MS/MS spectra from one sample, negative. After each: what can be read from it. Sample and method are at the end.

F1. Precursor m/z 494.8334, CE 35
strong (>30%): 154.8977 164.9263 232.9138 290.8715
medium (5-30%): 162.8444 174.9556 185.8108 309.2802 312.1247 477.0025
Likely inorganic or metal-containing ion. (p = 0.80) The spectrum may be mixed. RT 14.5 min.

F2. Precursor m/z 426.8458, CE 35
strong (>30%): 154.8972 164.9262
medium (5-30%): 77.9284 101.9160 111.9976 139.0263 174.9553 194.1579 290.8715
Likely inorganic or metal-containing ion. This scan alone may not settle the call. (p = 0.78). RT 14.5 min.

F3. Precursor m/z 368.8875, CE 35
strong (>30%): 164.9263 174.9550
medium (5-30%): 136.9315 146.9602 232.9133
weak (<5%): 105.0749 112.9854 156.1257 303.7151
Likely inorganic or metal-containing ion. (p = 0.80) The spectrum may be mixed. RT 14.5 min.

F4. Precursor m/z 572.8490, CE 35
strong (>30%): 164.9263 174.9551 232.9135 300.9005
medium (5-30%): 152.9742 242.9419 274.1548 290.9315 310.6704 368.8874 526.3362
Likely inorganic or metal-containing ion. (p = 0.80). RT 14.5 min.

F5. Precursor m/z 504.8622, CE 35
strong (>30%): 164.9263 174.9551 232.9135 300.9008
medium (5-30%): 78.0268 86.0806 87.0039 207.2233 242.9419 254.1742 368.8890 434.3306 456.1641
Likely inorganic or metal-containing ion. (p = 0.80). RT 14.5 min.

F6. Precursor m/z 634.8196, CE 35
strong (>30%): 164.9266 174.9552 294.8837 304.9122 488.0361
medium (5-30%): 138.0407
Likely inorganic or metal-containing ion. (p = 0.80). RT 14.5 min.

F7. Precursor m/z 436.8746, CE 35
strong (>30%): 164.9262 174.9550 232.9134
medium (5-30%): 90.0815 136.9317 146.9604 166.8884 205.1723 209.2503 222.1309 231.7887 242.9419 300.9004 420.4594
Likely inorganic or metal-containing ion. (p = 0.80). RT 14.5 min.

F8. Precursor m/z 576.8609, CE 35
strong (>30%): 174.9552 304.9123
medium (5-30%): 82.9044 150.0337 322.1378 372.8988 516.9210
Likely inorganic or metal-containing ion. (p = 0.80). RT 14.5 min.

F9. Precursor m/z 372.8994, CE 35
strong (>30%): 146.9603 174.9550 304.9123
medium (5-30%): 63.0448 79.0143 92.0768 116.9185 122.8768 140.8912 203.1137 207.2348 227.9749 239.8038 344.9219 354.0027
Likely inorganic or metal-containing ion. (p = 0.80). RT 14.5 min.

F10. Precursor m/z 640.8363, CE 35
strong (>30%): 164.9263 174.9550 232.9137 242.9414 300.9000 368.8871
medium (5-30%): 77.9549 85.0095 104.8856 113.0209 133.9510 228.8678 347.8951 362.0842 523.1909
Likely inorganic or metal-containing ion. (p = 0.80). RT 14.5 min.

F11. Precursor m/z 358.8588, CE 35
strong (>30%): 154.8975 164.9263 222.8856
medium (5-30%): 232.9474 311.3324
Likely inorganic or metal-containing ion. (p = 0.65). RT 14.5 min.

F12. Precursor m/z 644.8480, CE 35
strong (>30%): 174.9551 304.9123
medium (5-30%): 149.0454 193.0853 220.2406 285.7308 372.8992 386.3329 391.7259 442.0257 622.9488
Likely inorganic or metal-containing ion. (p = 0.80). RT 14.5 min.

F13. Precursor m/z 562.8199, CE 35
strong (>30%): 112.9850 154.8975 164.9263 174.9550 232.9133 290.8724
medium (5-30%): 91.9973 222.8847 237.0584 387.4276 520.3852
Likely inorganic or metal-containing ion. (p = 0.80). RT 14.5 min.

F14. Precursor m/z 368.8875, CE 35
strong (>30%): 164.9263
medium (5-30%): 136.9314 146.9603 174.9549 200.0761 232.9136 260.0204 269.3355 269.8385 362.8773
Likely inorganic or metal-containing ion. (p = 0.80) The spectrum may be mixed. RT 14.5 min.

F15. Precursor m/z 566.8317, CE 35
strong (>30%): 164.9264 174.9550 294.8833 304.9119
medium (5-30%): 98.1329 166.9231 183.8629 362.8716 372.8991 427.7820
Likely inorganic or metal-containing ion. (p = 0.80). RT 14.5 min.

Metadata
Organism: Homo sapiens
Mass spectrometer: Obitrap ID-X Tribrid
Material: tibial bone
Method: HILIC, negative ESI, metabolomics
Time: 2-10 days (fresh, pre-placement)
Clinical group: deceased body donor
Decomposition stage: Fresh
Dataset: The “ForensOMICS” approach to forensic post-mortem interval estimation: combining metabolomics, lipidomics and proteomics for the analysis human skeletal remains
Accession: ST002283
